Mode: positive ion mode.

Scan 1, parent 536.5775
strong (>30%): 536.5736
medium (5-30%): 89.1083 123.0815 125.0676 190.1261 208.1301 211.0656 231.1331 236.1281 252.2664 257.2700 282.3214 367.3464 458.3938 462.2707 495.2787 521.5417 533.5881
Ion formula probably C36H74NO+. This scan alone may not settle the call. Much of the strong signal is not assigned to this ion. RT = 9.6 min

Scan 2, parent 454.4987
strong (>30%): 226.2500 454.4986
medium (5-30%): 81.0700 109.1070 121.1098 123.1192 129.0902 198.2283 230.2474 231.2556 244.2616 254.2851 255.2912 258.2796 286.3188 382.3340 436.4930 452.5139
Ion formula probably C30H64NO+. RT = 9.4 min

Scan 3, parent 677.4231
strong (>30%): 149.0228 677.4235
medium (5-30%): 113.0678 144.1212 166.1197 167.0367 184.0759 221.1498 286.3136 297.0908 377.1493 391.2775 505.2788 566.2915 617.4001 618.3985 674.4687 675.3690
Neutral losses: C2H4O2 to 617.4001. RT = 9.8 min

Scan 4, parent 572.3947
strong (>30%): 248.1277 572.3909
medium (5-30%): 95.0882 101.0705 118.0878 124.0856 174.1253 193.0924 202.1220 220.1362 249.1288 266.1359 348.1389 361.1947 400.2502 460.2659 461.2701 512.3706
Neutral losses: C2H4O2 to 512.3706. Low-mass fragments fit 101.0705 C4H9N2O+. RT = 9.9 min

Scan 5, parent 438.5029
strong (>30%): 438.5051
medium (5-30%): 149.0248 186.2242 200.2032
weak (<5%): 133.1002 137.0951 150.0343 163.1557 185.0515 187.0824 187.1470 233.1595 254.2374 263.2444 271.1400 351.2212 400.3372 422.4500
Ion formula probably C30H64N+. This scan alone may not settle the call. RT = 9.9 min

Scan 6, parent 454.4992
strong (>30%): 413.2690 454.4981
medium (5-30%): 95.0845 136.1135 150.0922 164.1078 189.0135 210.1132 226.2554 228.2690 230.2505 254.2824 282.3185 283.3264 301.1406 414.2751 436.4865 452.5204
Ion formula C30H64NO+; adduct and structure open. This scan alone may not settle the call. RT = 9.9 min

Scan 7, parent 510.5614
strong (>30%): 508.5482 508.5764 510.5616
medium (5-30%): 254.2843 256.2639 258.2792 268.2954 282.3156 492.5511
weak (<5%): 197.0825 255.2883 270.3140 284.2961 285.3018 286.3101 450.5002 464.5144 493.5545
Ion formula probably C34H72NO+. RT = 9.7 min

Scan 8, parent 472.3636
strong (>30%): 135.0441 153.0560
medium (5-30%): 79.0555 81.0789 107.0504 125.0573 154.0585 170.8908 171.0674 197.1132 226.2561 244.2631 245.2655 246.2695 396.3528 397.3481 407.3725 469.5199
Ion formula probably C26H50NO6+. RT = 9.6 min

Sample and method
Study organism: Pseudomonas aeruginosa group
Mass spectrometer: maXis
Study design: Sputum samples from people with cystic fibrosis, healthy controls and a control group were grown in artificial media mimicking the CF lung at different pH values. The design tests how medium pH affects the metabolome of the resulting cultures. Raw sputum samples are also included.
Sample: material: sputum (uncultured)
Dataset: WinCF pH Experiments
